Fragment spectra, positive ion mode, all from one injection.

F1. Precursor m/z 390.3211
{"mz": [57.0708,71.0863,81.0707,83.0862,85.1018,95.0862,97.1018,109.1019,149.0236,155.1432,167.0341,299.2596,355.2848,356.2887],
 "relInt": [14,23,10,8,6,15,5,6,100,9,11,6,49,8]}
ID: Ion C21H44NO5+, likely [M+NH4]+ of C21H40O5; structure open. It comes off at 202 s.

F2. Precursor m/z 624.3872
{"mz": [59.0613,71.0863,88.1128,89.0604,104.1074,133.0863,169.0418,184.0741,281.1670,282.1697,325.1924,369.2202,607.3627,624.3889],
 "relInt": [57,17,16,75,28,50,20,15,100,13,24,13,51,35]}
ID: Losses from the precursor: NH3 to 607.3627. Small ions: 104.1074 C5H14NO+, 89.0604 C4H9O2+, 88.1128 C5H14N+, 71.0863 C5H11+, 59.0613 C2H7N2+. It comes off at 203 s.

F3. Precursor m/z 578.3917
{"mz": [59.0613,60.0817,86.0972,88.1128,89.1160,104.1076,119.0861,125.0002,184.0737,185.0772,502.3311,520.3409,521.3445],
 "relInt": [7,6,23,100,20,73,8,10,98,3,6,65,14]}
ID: Small ions: 119.0861 C9H11+, 104.1076 C5H14NO+, 88.1128 C5H14N+, 86.0972 C5H12N+, 60.0817 C3H10N+, 59.0613 C2H7N2+. It comes off at 203 s.

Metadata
Organism: Homo sapiens
Instrument: Q-Exactive
Preparation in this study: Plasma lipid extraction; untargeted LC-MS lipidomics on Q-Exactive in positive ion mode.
Method: positive mode LC-MS, Q-Exactive
Clinical group: normal control
Material: plasma
Dataset: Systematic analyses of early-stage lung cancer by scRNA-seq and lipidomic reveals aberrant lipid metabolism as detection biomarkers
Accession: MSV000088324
